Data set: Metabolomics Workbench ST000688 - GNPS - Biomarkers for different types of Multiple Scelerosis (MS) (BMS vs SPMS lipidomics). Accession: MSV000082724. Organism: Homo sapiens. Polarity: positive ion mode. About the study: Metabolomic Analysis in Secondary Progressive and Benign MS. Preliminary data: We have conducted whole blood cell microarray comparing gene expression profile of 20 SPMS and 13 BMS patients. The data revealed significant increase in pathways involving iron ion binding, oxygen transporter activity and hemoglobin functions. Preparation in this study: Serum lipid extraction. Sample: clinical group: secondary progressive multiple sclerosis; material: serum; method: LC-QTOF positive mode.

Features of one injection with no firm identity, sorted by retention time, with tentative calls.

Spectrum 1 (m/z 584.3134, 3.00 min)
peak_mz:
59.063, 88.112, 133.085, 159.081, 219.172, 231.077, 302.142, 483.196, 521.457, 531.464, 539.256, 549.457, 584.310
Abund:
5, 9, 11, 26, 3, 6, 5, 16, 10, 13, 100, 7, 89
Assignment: Mass differences fit C2H7N to 539.256. Fragments with one fitting formula: 88.112 C5H14N+.

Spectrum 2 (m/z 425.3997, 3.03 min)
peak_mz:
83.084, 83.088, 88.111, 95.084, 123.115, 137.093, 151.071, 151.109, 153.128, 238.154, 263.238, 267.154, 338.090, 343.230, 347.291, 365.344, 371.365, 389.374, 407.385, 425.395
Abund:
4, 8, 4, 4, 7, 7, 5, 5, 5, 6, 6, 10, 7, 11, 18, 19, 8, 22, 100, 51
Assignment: Tentative composition C27H53O3+.
Candidates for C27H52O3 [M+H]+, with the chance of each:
- 0.10 14-oxoheptacosanoic acid, CCCCCCCCCCCCCC(=O)CCCCCCCCCCCCC(=O)O
- 0.05 10-oxoheptacosanoic acid, CCCCCCCCCCCCCCCCCC(=O)CCCCCCCCC(=O)O
- 0.85 something else

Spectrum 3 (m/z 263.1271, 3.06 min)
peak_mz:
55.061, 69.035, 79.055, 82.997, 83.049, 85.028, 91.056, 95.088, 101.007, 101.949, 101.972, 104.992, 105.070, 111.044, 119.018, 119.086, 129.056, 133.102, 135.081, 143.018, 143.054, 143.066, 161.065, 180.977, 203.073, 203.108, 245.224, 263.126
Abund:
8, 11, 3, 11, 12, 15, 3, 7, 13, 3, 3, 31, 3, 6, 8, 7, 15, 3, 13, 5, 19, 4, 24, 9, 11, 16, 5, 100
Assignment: Fragments with one fitting formula: 119.086 C9H11+, 105.070 C8H9+, 85.028 C4H5O2+.

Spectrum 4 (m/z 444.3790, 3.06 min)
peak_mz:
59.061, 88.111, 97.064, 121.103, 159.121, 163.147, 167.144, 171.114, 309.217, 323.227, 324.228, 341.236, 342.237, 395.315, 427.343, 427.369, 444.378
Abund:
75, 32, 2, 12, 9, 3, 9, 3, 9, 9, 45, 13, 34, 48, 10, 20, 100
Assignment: Fragments with one fitting formula: 167.144 C11H19O+, 88.111 C5H14N+, 59.061 C2H7N2+.

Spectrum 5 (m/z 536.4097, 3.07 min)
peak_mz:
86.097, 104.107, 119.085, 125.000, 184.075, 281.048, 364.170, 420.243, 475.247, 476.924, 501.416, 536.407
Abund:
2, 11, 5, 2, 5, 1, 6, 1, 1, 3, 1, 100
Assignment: Likely the lipid LPC O-20:1 (C28H58NO6P, [M+H]+).

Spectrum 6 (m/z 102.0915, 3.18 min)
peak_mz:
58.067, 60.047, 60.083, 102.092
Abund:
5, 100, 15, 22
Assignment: Tentative composition C5H12NO+. Some main peaks are unassigned, so the spectrum may be mixed.

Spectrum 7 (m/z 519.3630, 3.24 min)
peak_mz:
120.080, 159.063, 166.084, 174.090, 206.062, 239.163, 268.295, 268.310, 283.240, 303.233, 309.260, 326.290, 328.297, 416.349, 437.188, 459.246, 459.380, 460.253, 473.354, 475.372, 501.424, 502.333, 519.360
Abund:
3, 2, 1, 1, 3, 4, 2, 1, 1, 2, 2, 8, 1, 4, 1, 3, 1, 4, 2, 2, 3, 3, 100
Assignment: Mass differences fit NH3 to 502.333, CO2 to 475.372, CH2O2 to 473.354. Fragments with one fitting formula: 120.080 C8H10N+.

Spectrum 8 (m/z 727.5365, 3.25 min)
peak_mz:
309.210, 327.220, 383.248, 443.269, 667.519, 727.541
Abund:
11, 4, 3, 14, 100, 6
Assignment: Ranked ion formulas (unconfirmed): C40H76N2O7P+ (score 0.12, explains 100%).

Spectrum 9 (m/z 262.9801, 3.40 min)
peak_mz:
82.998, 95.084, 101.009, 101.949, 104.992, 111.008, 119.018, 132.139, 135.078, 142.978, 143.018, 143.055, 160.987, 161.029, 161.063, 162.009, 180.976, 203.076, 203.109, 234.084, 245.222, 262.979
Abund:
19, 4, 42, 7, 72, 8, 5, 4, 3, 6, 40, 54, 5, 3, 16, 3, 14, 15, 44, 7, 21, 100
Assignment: Fragments with one fitting formula: 111.008 C5H3O3+.

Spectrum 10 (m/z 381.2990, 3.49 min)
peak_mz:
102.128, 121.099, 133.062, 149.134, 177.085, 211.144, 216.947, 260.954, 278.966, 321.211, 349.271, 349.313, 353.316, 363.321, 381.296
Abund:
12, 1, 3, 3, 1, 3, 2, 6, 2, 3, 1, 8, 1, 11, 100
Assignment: Mass differences fit CH4O to 349.271. Fragments with one fitting formula: 102.128 C6H16N+.

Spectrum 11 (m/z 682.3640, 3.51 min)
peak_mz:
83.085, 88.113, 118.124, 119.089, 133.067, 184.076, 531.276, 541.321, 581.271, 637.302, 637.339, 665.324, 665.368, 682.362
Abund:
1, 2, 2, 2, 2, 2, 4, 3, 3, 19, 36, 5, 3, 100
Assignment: Mass differences fit CH3NO to 637.339, C2H7N to 637.302. Fragments with one fitting formula: 88.113 C5H14N+.

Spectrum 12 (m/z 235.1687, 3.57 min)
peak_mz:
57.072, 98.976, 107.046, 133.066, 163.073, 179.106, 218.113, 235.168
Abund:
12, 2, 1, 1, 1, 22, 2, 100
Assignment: Mass differences fit C4H8 to 179.106. [M+H]+ of C15H22O2; a weak lead is 3,5-Ditert-butyl-4-hydroxybenzaldehyde, CC(C)(C)c1cc(C=O)cc(C(C)(C)C)c1O or something close to it.
Candidates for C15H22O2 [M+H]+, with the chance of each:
- 0.43 3,5-Ditert-butyl-4-hydroxybenzaldehyde, CC(C)(C)c1cc(C=O)cc(C(C)(C)C)c1O
- 0.06 3,5-Di-tert-butylsalicylaldehyde, CC(C)(C)c1cc(C=O)c(O)c(C(C)(C)C)c1
- 0.51 something else

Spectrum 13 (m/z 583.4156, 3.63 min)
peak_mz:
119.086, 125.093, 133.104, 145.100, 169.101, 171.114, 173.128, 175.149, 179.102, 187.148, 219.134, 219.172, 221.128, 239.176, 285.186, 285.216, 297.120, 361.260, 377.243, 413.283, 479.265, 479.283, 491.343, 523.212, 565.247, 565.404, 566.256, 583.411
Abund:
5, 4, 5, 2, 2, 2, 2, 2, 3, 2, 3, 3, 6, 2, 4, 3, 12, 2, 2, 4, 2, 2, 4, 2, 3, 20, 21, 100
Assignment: Mass differences fit H2O to 565.404. Fragments with one fitting formula: 169.101 C13H13+, 119.086 C9H11+.

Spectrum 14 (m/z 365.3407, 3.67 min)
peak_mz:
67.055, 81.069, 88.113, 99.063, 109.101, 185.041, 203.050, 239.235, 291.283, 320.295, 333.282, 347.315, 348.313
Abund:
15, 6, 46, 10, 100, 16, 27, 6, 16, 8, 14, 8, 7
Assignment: Tentative composition C24H45O2+. Another ion of the same compound would help confirm this.

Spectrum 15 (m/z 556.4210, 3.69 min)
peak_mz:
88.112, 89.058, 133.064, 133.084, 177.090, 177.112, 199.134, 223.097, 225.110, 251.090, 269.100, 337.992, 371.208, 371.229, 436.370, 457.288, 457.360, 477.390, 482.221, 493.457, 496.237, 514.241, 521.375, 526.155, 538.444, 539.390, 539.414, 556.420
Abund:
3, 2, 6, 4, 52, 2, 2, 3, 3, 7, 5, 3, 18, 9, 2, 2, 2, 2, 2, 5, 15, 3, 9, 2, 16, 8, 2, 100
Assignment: Mass differences fit NH3 to 539.390. Fragments with one fitting formula: 88.112 C5H14N+.

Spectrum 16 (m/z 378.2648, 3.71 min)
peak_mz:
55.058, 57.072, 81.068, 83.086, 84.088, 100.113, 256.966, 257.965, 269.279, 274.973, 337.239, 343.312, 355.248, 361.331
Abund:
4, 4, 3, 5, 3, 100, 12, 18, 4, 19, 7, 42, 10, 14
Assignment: Assigned ions: 337.239 C20H33O4+, 100.113 C6H14N+, 83.086 C6H11+. Ion C22H36NO4+, likely [M+H]+ of C22H35NO4; structure open.

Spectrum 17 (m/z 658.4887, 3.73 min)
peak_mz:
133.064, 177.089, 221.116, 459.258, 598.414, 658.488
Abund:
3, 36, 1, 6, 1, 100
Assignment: Ranked ion formulas (unconfirmed): C36H68NO9+ (score 0.49, explains 83%).

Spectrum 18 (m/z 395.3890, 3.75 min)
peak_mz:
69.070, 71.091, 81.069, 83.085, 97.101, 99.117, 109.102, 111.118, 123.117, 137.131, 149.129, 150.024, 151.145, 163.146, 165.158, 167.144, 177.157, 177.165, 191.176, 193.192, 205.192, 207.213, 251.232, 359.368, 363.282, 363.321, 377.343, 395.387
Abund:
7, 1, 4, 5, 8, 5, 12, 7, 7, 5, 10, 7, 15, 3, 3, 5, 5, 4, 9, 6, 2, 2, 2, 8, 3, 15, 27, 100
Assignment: Mass differences fit 2 H2O to 359.368. Tentative composition C26H51O2+.

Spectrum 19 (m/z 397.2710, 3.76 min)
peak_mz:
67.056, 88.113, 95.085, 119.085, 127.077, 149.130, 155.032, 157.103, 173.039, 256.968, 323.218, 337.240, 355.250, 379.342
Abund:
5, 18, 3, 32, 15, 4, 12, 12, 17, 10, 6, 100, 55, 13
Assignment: Tentative composition C21H42KO4+. Another ion of the same compound would help confirm this.
